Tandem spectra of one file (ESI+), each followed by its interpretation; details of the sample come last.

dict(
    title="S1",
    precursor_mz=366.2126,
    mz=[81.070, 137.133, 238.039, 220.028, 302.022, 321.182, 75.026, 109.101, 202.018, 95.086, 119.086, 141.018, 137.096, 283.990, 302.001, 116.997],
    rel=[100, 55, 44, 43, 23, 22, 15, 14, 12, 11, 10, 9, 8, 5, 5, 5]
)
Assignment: Tentative composition C16H32NO8+. Collision energy 40.
Peak assignments: 141.018 = C6H5O4+ | 137.133 = C10H17+ | 137.096 = C9H13O+ | 119.086 = C9H11+ | 109.101 = C8H13+ | 95.086 = C7H11+ | 81.070 = C6H9+

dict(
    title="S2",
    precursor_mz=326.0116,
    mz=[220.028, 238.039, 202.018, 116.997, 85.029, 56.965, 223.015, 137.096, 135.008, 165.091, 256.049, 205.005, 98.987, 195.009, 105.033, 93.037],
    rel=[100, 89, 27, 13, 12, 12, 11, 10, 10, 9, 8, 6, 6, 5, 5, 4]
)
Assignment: Low-mass fragments fit 85.029 C4H5O2+. Formula: undetermined. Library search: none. Collision energy 40.

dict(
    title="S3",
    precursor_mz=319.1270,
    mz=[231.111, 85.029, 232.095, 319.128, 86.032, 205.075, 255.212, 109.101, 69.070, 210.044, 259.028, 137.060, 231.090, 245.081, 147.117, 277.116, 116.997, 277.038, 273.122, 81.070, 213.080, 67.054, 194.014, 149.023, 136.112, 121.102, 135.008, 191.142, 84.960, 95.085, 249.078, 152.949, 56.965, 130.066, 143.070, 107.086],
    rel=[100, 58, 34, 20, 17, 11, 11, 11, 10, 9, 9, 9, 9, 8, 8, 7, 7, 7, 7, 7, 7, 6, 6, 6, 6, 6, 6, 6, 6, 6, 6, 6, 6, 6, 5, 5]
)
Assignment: Likely formula C14H20N2O5 ([M+Na]+, ion C14H20N2NaO5+). Collision energy 40.
Peak assignments: 319.128 = C14H20N2NaO5+ precursor | 277.116 = C12H18N2NaO4+ | 245.081 = C14H13O4+ | 232.095 = C11H15NNaO3+ | 231.111 = C11H16N2NaO2+ | 149.023 = C8H5O3+ | 147.117 = C11H15+ | 143.070 = C7H11O3+ | 137.060 = C8H9O2+ | 136.112 = C9H14N+ | 130.066 = C9H8N+ | 121.102 = C9H13+ | 109.101 = C8H13+ | 107.086 = C8H11+ | 95.085 = C7H11+ | 85.029 = C4H5O2+ | 81.070 = C6H9+ | 69.070 = C5H9+ | 67.054 = C5H7+

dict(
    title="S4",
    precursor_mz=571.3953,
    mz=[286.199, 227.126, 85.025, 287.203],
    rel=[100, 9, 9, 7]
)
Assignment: Tentative composition C30H55N2O8+. This ion alone may not settle the call. Collision energy 30.

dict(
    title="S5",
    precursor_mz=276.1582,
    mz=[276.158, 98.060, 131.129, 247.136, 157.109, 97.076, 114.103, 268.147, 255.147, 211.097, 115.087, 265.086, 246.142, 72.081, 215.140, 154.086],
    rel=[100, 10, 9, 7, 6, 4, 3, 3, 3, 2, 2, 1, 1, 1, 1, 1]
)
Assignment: Low-mass fragments fit 157.109 C6H13N4O+, 154.086 C8H12NO2+, 131.129 C5H15N4+, 115.087 C5H11N2O+, 114.103 C5H12N3+, 98.060 C5H8NO+, 97.076 C5H9N2+, 72.081 C4H10N+. Formula: undetermined. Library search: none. Collision energy 20.

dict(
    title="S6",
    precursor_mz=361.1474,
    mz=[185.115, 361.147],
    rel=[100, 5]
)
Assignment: Tentative composition C14H26NaO9+. Collision energy 30.
Peak assignments: 361.147 = C14H26NaO9+ precursor | 185.115 = C8H18NaO3+

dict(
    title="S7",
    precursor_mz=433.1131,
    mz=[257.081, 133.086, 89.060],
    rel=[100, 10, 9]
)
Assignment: Tentative composition C21H21O10+. Likely class: Isoflavonoids. Collision energy 20.
Peak assignments: 257.081 = C15H13O4+ | 133.086 = C6H13O3+ | 89.060 = C4H9O2+

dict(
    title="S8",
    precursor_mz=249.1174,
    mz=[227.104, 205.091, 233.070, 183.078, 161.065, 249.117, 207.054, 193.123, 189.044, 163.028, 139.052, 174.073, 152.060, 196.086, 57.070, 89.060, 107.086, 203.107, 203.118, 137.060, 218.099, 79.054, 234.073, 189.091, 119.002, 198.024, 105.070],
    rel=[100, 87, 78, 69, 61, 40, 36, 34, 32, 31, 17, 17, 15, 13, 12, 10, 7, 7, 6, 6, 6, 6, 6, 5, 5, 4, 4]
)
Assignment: Low-mass fragments fit 107.086 C8H11+, 89.060 C4H9O2+, 57.070 C4H9+. Formula: undetermined. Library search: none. Collision energy 30.

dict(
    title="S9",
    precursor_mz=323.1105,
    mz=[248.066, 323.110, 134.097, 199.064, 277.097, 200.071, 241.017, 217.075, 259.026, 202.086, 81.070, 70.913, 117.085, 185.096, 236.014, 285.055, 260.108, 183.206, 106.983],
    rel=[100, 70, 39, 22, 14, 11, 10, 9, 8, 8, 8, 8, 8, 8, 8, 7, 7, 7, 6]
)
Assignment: Low-mass fragments fit 134.097 C9H12N+, 81.070 C6H9+. Formula: undetermined. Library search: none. Collision energy 30.

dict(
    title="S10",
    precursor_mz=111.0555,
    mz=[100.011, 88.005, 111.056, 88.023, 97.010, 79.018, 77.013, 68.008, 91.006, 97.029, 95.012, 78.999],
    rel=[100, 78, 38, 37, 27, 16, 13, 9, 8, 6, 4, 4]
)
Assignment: Tentative composition C5H7N2O+. Much of the strong signal is not assigned to this ion. Collision energy 10.

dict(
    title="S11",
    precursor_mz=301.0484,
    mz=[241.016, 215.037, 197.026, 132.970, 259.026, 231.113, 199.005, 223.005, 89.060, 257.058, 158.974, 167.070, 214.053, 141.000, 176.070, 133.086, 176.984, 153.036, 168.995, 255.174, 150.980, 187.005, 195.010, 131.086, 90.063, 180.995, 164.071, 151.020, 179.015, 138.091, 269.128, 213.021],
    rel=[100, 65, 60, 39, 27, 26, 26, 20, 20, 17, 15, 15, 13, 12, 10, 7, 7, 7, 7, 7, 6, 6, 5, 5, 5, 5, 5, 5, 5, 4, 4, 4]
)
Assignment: Mass differences fit CO2 to 257.058. Low-mass fragments fit 131.086 C10H11+, 89.060 C4H9O2+. Often a marker: 89.060 (polyethylene glycol unit); isomers are possible. Formula: undetermined. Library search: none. Collision energy 30.

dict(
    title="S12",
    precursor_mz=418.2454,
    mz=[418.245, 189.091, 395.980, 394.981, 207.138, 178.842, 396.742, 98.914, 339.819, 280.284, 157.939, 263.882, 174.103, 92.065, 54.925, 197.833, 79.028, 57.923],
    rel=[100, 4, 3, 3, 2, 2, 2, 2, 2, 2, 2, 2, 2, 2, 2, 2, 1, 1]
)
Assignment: The ion is C21H32N5O4+. This scan alone may not settle the call. Collision energy 10.

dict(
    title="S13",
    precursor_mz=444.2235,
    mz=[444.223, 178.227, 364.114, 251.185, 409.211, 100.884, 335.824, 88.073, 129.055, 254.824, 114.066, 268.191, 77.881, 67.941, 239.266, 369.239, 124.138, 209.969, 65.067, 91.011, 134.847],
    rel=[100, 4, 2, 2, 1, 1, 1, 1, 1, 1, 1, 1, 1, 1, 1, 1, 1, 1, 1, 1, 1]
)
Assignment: The ion is C21H34NO9+. This ion alone may not settle the call. Collision energy 10.

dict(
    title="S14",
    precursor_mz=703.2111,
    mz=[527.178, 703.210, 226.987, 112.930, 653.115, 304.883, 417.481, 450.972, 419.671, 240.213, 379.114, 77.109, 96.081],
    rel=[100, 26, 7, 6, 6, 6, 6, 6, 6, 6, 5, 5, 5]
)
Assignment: Mass differences fit C6H8O6 to 527.178. Low-mass fragments fit 96.081 C6H10N+. Formula: undetermined. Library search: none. Collision energy 10.

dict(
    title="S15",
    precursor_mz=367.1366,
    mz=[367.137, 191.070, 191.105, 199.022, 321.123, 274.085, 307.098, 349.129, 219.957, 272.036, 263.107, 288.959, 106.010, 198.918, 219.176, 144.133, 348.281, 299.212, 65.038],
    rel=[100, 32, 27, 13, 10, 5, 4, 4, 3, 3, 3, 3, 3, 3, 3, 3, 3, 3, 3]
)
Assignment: Tentative composition C16H24NaO8+. Collision energy 15.
Peak assignments: 367.137 = C16H24NaO8+ precursor | 199.022 = C6H8NaO6+ | 191.105 = C10H16NaO2+ | 191.070 = C11H11O3+ | 65.038 = C5H5+

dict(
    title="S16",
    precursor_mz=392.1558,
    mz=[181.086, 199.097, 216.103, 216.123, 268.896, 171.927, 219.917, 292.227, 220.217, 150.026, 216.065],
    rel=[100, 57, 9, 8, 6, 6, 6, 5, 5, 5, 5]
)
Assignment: Ranked ion formulas (unconfirmed): C16H26NO10+ (score 0.71, explains 49%). If right, neutral C16H22O10, [M+NH4]+. Assuming C16H26NO10+: peaks explained: 216.123 C10H18NO4+, 216.103 C13H14NO2+, 199.097 C10H15O4+, 181.086 C10H13O3+. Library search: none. Collision energy 15.

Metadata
Source given for the study: Homo sapiens
Data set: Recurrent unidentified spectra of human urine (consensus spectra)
